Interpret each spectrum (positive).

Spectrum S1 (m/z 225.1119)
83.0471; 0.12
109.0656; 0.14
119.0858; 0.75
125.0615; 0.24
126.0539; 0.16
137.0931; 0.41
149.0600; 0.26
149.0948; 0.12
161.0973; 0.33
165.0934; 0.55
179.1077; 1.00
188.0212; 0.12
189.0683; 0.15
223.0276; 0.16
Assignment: Ion formula probably C12H17O4+. Observed at 160 s.

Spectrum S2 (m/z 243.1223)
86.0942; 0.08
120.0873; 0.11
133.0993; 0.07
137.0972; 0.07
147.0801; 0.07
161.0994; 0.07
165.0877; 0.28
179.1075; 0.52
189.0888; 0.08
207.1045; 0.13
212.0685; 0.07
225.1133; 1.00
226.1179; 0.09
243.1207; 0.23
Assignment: Ion formula C12H19O5+; adduct and structure open. Another ion of the same compound would help confirm this. Observed at 161 s.

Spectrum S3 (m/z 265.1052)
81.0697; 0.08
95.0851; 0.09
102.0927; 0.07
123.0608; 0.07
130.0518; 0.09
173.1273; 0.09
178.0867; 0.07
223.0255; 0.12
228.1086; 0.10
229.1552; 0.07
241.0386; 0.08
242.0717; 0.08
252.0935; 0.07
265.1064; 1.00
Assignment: By mass alone: 95.0851 C7H11+, 81.0697 C6H9+. Observed at 161 s.

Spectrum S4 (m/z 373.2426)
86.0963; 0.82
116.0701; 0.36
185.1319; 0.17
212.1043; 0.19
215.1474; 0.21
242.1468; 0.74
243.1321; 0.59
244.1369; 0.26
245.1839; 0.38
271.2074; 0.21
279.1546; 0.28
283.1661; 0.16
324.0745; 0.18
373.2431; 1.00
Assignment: By mass alone: 116.0701 C5H10NO2+, 86.0963 C5H12N+. Commonly read as 86.0963 (leucine or isoleucine immonium), though other structures fit. Observed at 162 s.

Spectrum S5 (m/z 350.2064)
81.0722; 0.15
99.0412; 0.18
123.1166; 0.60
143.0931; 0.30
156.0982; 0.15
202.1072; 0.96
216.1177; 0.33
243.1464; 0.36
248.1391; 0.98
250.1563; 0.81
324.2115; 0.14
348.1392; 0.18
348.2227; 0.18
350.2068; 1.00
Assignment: Ion C18H28N3O4+, likely [M+H]+ of C18H27N3O4; structure open. A better scan would help confirm this. (p = 0.73). Observed at 163 s.
Fragment ions: 350.2068 C18H28N3O4+ (precursor) | 250.1563 C15H22O3+• | 248.1391 C13H18N3O2+ | 202.1072 C9H16NO4+ | 123.1166 C9H15+
Ranked candidates for C18H27N3O4 [M+H]+: 11% Ala-Leu-Phe, CC(C)CC(NC(=O)C(C)N)C(=O)NC(Cc1ccccc1)C(=O)O | 9% Ala-Ile-Phe, CCC(C)C(NC(=O)C(C)N)C(=O)NC(Cc1ccccc1)C(=O)O | 3% Leu-Ala-Phe, CC(C)CC(N)C(=O)NC(C)C(=O)NC(Cc1ccccc1)C(=O)O | 77% something else

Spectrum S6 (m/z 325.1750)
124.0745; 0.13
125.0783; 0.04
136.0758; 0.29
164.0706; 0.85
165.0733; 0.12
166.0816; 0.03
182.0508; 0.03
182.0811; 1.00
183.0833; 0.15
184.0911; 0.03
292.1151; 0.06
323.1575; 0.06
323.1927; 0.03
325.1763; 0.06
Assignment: Ion C16H25N2O5+, likely [M+H]+ of C16H24N2O5; structure open. A better scan would help confirm this. (p = 0.76). Observed at 165 s.
Fragment ions: 325.1763 C16H25N2O5+ (precursor) | 182.0811 C9H12NO3+ | 164.0706 C9H10NO2+ | 136.0758 C8H10NO+ | 124.0745 C7H10NO+

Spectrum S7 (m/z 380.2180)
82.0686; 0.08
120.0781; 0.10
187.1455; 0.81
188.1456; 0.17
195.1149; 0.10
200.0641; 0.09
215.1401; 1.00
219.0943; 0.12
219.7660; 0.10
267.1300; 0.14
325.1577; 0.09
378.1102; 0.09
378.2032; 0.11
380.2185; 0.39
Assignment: Ion formula probably C19H30N3O5+. A better scan would help confirm this. Observed at 165 s.

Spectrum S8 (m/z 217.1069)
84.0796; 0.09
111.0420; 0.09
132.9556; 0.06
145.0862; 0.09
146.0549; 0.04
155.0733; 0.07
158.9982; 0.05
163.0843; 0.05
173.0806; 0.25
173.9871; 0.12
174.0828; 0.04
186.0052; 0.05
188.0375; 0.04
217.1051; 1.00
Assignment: Ion formula probably C9H14N4NaO+. A better scan would help confirm this. Observed at 168 s.

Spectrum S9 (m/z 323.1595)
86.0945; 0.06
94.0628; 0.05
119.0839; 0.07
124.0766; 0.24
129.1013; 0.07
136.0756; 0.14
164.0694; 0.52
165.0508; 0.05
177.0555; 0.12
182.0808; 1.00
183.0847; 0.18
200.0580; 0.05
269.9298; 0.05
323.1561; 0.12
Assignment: Ion formula probably C16H23N2O5+. The call may need more than this one scan. (p = 0.61). Observed at 168 s.
Fragment ions: 323.1561 C16H23N2O5+ (precursor) | 182.0808 C9H12NO3+ | 165.0508 C4H9N2O5+ | 164.0694 C9H10NO2+ | 136.0756 C8H10NO+ | 129.1013 C6H13N2O+

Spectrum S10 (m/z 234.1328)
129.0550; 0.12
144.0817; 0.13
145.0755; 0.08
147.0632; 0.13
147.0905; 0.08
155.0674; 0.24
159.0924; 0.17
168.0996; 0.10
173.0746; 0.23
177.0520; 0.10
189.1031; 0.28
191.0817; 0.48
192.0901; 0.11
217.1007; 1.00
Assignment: Ion formula C10H20NO5+; adduct and structure open. A better scan would help confirm this. Some main peaks are unassigned, so the spectrum may be mixed. Observed at 168 s.

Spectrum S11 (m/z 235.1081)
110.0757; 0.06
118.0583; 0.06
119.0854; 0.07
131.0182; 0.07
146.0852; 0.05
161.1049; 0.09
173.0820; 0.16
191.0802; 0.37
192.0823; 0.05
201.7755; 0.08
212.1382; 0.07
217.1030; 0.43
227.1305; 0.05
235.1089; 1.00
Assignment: By mass alone: 173.0820 C9H9N4+, 119.0854 C9H11+. Observed at 169 s.

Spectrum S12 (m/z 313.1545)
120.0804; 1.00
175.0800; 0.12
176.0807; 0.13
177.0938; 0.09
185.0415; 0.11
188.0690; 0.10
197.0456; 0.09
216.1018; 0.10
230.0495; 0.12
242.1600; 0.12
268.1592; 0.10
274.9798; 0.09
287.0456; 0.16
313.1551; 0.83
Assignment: Ion C18H21N2O3+, likely [M+H]+ of C18H20N2O3; structure open. (p = 0.90). Observed at 169 s.
Fragment ions: 313.1551 C18H21N2O3+ (precursor) | 216.1018 C13H14NO2+ | 120.0804 C8H10N+
Ranked candidates for C18H20N2O3 [M+H]+: 26% Phe-Phe, NC(Cc1ccccc1)C(=O)NC(Cc1ccccc1)C(=O)O | 74% something else

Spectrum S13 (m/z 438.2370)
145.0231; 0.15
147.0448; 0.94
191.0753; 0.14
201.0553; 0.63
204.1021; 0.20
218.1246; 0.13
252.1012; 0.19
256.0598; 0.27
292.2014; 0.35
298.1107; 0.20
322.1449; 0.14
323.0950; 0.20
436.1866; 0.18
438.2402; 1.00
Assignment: Ion formula C25H32N3O4+; adduct and structure open. A better scan would help confirm this. Observed at 169 s.

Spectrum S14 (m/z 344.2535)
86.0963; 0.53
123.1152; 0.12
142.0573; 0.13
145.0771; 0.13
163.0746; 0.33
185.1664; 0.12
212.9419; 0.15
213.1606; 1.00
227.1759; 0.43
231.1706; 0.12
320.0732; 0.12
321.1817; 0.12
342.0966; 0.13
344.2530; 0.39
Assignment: Ion formula probably C17H34N3O4+. A better scan would help confirm this. Observed at 170 s.

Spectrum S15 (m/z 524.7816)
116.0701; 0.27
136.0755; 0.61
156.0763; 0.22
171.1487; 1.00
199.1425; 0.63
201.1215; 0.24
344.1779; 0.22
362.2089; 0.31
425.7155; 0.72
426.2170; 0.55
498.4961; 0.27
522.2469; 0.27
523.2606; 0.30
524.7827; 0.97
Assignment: By mass alone: 171.1487 C9H19N2O+, 156.0763 C6H10N3O2+, 136.0755 C8H10NO+, 116.0701 C5H10NO2+. Commonly read as 136.0755 (tyrosine immonium), though other structures fit. Observed at 173 s.

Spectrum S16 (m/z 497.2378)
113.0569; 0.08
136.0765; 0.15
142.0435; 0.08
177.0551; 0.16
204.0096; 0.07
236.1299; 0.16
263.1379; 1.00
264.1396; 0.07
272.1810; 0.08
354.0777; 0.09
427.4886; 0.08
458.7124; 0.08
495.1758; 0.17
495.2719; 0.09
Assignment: Unassigned. Observed at 174 s.

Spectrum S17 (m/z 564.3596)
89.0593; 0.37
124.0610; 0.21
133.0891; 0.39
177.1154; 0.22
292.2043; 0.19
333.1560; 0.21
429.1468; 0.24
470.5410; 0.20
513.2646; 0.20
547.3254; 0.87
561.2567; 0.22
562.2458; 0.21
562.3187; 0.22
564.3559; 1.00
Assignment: Ion formula probably C24H54NO13+. Observed at 175 s.

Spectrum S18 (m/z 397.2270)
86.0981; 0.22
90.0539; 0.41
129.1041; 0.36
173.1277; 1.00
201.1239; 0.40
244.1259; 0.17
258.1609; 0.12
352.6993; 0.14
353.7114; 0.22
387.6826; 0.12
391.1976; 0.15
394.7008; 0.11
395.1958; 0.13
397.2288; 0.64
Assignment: No annotation. Observed at 176 s.

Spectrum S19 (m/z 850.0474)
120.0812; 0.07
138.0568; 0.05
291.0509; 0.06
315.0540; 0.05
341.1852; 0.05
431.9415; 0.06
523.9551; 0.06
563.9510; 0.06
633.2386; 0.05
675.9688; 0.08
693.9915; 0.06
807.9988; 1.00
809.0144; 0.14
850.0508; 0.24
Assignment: Losses from the precursor: C3H6 to 807.9988. By mass alone: 120.0812 C8H10N+. Observed at 177 s.

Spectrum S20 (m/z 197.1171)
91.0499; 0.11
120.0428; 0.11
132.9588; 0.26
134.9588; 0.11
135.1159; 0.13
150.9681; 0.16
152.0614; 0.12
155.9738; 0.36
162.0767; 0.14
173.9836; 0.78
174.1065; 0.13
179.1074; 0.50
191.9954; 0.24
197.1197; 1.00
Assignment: Losses from the precursor: H2O to 179.1074. Observed at 177 s.

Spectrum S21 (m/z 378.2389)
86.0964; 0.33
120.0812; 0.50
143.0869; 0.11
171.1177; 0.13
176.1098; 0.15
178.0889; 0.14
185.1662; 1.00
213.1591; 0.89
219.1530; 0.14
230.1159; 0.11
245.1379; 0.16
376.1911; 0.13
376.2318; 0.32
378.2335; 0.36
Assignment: Ion formula probably C20H32N3O4+. Observed at 180 s.

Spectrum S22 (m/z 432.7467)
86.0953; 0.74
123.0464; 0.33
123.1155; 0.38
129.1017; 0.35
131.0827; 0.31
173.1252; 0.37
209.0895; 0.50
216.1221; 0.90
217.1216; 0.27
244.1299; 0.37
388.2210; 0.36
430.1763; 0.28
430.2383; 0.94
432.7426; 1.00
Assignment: By mass alone: 129.1017 C6H13N2O+. Observed at 182 s.

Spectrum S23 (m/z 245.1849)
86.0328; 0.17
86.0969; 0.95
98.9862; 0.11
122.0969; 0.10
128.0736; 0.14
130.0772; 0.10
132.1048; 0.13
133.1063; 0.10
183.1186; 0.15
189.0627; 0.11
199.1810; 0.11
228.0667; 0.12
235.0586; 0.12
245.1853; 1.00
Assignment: By mass alone: 86.0969 C5H12N+. Commonly read as 86.0969 (leucine or isoleucine immonium), though other structures fit. Ranked ion formulas (unconfirmed): C12H25N2O3+ 0.09. Observed at 182 s.

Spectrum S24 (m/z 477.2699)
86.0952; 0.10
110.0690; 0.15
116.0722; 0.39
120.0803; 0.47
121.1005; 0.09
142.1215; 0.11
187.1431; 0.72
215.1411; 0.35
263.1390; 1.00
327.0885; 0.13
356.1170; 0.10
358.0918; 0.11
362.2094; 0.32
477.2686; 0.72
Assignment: Ion formula probably C24H37N4O6+. (p = 0.83). Observed at 184 s.
Fragment ions: 477.2686 C24H37N4O6+ (precursor) | 263.1390 C14H19N2O3+ | 215.1411 C13H17N3+• | 187.1431 C9H19N2O2+ | 142.1215 C8H16NO+ | 121.1005 C9H13+ | 120.0803 C8H10N+
Ranked candidates for C24H36N4O6 [M+H]+: 4% CCC(C)C(NC(=O)C(N)C(C)O)C(=O)NC(Cc1ccccc1)C(=O)N1CCCC1C(=O)O (in silico) | 3% CC(C)CC(NC(=O)C(N)C(C)O)C(=O)NC(Cc1ccccc1)C(=O)N1CCCC1C(=O)O (in silico) | 3% CNCCCCC(NC(=O)C(C)O)C(=O)NC(Cc1ccccc1)C(=O)N1CCCC1C(=O)O (in silico) | 90% something else

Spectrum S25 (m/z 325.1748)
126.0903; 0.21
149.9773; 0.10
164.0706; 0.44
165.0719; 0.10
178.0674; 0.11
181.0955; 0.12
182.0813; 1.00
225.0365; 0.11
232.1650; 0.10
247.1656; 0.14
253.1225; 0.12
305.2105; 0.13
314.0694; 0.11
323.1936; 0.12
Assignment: Ion formula probably C16H25N2O5+. A better scan would help confirm this. (p = 0.64). Observed at 185 s.
Fragment ions: 182.0813 C9H12NO3+ | 164.0706 C9H10NO2+ | 126.0903 C7H12NO+

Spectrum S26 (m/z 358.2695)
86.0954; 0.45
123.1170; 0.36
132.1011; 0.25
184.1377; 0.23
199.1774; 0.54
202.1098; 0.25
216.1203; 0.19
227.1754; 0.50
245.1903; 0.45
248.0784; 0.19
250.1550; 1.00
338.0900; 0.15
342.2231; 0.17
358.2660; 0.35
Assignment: Ion C18H36N3O4+, likely [M+H]+ of C18H35N3O4; structure open. A better scan would help confirm this. (p = 0.93). Observed at 187 s.
Fragment ions: 358.2660 C18H36N3O4+ (precursor) | 250.1550 C15H22O3+• | 245.1903 C17H25O+ | 227.1754 C12H23N2O2+ | 132.1011 C6H14NO2+ | 123.1170 C9H15+ | 86.0954 C5H12N+
Ranked candidates for C18H35N3O4 [M+H]+: 12% Leu-leu-leu, CC(C)CC(N)C(=O)NC(CC(C)C)C(=O)NC(CC(C)C)C(=O)O | 4% Ile-Ile-Ile, CCC(C)C(N)C(=O)NC(C(=O)NC(C(=O)O)C(C)CC)C(C)CC | 3% Ile-Leu-Leu, CCC(C)C(N)C(=O)NC(CC(C)C)C(=O)NC(CC(C)C)C(=O)O | 3% Leu-Ile-Leu, CCC(C)C(NC(=O)C(N)CC(C)C)C(=O)NC(CC(C)C)C(=O)O | 78% something else

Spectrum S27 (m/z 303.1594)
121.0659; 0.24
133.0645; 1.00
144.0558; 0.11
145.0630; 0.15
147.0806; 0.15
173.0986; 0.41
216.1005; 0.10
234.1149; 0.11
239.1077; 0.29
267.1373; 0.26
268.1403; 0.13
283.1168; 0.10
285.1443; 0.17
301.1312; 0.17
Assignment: [M+H]+ of C18H22O4; best candidate, uncertain: Enterodiol, OCC(Cc1cccc(O)c1)C(CO)Cc1cccc(O)c1. Observed at 188 s.

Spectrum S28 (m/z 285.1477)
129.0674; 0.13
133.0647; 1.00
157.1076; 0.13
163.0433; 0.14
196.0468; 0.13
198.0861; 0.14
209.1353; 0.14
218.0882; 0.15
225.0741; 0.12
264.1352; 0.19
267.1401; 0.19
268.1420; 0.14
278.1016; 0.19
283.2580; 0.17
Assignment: Ion formula probably C18H21O3+. Another ion of the same compound would help confirm this. Some main peaks are unassigned, so the spectrum may be mixed. Observed at 189 s.

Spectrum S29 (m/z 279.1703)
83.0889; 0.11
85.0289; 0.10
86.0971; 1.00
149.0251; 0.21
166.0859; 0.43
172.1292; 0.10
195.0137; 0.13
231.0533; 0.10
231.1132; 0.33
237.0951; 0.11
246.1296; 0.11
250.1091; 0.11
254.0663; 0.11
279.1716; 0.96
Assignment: By mass alone: 85.0289 C4H5O2+. Observed at 189 s.

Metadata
Organism or sample type: Mus musculus
Mass spectrometer: maXis
Title: CalTech murine model autism study
Tags: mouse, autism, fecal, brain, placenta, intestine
